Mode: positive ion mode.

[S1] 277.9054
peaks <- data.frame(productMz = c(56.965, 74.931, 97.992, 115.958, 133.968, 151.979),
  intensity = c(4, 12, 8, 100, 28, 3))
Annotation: Likely inorganic or metal-containing ion. Estimated probability 0.80. tR 0.9 min.

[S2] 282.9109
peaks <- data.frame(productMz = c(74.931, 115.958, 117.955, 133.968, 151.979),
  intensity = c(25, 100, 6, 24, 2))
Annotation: Likely inorganic or metal-containing ion. Estimated probability 0.80. tR 0.7 min.

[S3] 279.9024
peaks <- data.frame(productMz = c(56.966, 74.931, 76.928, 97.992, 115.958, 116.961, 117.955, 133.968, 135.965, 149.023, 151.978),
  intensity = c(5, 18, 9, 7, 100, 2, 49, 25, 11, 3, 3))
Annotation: Likely inorganic or metal-containing ion. Estimated probability 0.80. tR 0.9 min.

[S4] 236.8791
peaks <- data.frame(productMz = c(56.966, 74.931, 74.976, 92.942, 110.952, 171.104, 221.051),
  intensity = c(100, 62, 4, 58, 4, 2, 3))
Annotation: Likely inorganic or metal-containing ion. Estimated probability 0.80. tR 0.8 min.

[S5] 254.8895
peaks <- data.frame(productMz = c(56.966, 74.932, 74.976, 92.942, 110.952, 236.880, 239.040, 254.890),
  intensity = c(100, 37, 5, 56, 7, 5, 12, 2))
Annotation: Likely inorganic or metal-containing ion. Estimated probability 0.80. tR 1.5 min.

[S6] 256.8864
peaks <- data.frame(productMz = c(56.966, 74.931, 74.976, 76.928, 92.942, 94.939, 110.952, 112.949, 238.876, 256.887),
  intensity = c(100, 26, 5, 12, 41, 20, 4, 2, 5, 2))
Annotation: Likely inorganic or metal-containing ion. Estimated probability 0.80. tR 1.1 min.

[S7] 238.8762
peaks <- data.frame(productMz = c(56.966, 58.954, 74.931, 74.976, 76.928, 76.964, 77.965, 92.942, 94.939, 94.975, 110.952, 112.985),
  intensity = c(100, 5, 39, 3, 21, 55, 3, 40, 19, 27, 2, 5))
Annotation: Likely inorganic or metal-containing ion. Estimated probability 0.80. tR 1.0 min.

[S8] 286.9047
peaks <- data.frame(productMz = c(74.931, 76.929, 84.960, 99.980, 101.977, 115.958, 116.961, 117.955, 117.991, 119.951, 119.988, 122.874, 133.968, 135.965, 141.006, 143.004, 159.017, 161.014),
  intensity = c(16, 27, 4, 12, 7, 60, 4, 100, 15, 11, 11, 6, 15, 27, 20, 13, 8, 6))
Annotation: Likely inorganic or metal-containing ion. Estimated probability 0.80. tR 0.7 min.

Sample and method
Source given for the study: environmental samples
Method: carbonyl derivatization
Project: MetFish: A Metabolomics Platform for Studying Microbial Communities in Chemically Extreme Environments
